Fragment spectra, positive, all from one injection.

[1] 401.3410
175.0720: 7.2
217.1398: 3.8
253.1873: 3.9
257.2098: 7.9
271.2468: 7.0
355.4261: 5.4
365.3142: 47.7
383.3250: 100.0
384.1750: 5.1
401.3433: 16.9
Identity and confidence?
Ion C27H45O2+, likely [M+H]+ of C27H44O2; structure open. RT 29.2 min.

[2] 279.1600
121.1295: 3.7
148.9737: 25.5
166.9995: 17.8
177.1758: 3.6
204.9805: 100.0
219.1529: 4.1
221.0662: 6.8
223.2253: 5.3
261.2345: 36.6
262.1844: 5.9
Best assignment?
Ion formula probably C16H23O4+. This scan alone may not settle the call. Much of the strong signal is not assigned to this ion. RT 29.7 min.

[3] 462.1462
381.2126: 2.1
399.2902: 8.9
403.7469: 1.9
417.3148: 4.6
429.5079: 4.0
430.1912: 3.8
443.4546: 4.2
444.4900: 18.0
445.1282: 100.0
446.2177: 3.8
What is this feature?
Likely siloxane background ion. This scan alone may not settle the call. Confidence 0.93. RT 29.7 min.

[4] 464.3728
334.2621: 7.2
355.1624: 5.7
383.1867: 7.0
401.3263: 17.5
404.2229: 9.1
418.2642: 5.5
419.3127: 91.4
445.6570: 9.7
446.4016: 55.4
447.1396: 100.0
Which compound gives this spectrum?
Ion formula C28H50NO4+; adduct and structure open. This scan alone may not settle the call. Much of the strong signal is not assigned to this ion. RT 29.9 min.

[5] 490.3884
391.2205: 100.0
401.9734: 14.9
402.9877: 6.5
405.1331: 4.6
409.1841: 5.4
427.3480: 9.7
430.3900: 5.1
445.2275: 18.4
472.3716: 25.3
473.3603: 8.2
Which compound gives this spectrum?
Ion formula probably C30H52NO4+. Much of the strong signal is not assigned to this ion. RT 29.9 min.

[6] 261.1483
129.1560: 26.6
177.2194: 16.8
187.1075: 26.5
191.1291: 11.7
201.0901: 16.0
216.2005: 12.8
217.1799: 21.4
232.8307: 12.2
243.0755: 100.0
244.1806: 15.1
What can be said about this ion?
Ion formula probably C16H21O3+. This ion alone may not settle the call. Much of the strong signal is not assigned to this ion. RT 30.1 min.

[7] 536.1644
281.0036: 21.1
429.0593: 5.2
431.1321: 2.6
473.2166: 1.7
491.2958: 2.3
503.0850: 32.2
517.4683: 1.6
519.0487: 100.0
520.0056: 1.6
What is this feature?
Likely siloxane background ion. This scan alone may not settle the call. Confidence 0.93. RT 30.3 min.

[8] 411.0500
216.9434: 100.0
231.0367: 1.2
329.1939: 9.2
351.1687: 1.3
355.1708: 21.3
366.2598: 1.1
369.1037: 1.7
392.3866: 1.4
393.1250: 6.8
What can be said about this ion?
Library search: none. Tentative formulas, best first: C16H15N2O9S+ 0.34. RT 30.4 min.

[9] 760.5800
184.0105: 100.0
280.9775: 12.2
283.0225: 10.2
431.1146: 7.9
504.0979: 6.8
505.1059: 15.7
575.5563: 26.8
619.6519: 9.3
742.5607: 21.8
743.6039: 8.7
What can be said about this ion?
Ion formula probably C42H83NO8P+. This scan alone may not settle the call. RT 30.6 min.

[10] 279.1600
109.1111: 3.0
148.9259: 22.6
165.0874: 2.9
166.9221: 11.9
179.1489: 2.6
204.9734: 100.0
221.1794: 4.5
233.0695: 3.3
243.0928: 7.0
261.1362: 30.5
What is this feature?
Ion formula C16H23O4+; adduct and structure open. This scan alone may not settle the call. Much of the strong signal is not assigned to this ion. RT 30.8 min.

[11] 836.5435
95.0856: 16.1 "C7H11+"
117.0700: 10.8 "C9H9+"
120.9661: 11.8
131.0853: 14.1 "C10H11+"
184.0731: 45.7 "C5H15NO4P+"
207.9978: 56.8
341.3046: 22.8 "C21H41O3+"
651.5334: 100.0
748.4924: 17.2 "C42H71NO8P+ (loss of C4H8O2)"
749.4985: 13.0
Which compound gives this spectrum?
Tentatively the lipid PS 40:6 (C46H78NO10P, [M+H]+). Confidence 0.68. RT 30.9 min.

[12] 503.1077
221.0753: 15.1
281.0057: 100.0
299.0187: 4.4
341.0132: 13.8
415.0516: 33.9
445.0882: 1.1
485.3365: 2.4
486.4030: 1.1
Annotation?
Likely siloxane background ion. This scan alone may not settle the call. Confidence 0.93. RT 31.2 min.

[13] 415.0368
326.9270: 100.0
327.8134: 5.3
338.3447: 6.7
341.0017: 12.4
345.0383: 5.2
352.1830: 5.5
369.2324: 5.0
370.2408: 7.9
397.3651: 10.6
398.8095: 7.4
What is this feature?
Likely inorganic or metal-containing ion. This scan alone may not settle the call. Confidence 0.78. RT 31.2 min.

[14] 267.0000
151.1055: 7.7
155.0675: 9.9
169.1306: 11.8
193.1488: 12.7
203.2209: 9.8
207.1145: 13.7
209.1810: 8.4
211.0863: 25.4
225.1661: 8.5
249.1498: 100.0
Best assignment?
Likely inorganic or metal-containing ion. This scan alone may not settle the call. Confidence 0.65. RT 31.3 min.

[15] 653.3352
117.0099: 49.7
189.0309: 18.8 "C7H10O4P+"
245.0933: 41.0 "C11H18O4P+"
323.1766: 22.3 "C18H28O3P+"
353.1872: 62.5 "C19H30O4P+"
383.1978: 34.8 "C20H32O5P+"
391.1067: 56.6 "C16H25O7P2+"
417.1584: 23.2 "C19H31O6P2+"
447.1689: 100.0 "C20H33O7P2+"
653.3353: 46.5 "precursor"
What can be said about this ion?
Ion formula probably C34H55O8P2+. Confidence 0.57. RT 31.4 min.

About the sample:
Species: Mus musculus
MS platform: LTQ Orbitrap Velos
Method: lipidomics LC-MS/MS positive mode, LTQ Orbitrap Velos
Material: lung
Time: 2 days
Study: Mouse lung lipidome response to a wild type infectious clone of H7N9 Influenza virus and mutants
Keywords: omics, lipidomics, H7N9
Accession: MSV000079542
